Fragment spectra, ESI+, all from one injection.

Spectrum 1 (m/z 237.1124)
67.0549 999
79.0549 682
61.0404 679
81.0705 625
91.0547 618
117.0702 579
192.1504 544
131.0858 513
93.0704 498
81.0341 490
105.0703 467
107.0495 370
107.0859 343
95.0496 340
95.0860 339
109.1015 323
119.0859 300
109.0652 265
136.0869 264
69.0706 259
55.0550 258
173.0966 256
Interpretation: Precursor loses CH2O2 + H2O to 173.0966, C5H8O4 to 105.0703, C6H10O4 to 91.0547. Fragments with one fitting formula: 131.0858 C10H11+, 117.0702 C9H9+, 93.0704 C7H9+, 91.0547 C7H7+, 81.0705 C6H9+, 81.0341 C5H5O+, 79.0549 C6H7+, 67.0549 C5H7+. Commonly read as 91.0547 (benzyl or tropylium), though other structures fit. Elutes at 2.4 min.

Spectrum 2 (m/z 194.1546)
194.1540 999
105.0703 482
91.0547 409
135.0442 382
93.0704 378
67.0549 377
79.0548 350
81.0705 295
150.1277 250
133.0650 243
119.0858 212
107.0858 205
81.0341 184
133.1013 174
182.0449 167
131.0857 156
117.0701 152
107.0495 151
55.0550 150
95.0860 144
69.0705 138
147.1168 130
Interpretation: Ion formula probably C12H20NO+. Confidence 0.80. Elutes at 2.3 min.

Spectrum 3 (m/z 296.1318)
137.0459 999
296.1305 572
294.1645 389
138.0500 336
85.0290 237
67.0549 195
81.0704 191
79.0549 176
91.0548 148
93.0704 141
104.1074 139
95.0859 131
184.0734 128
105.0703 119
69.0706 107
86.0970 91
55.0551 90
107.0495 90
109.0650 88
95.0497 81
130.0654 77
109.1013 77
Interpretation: Fragments with one fitting formula: 104.1074 C5H14NO+, 95.0859 C7H11+, 93.0704 C7H9+, 91.0548 C7H7+, 85.0290 C4H5O2+, 81.0704 C6H9+, 79.0549 C6H7+, 67.0549 C5H7+. Elutes at 2.4 min.

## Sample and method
Source: Mus musculus
Acquired on: Q Exactive
Sample metadata: extract: aqueous only, no organic extraction; material: heart slices; method: C8 column, positive mode, Q Exactive; latitude and longitude as deposited: 35.19 N, 97.44 W
Title: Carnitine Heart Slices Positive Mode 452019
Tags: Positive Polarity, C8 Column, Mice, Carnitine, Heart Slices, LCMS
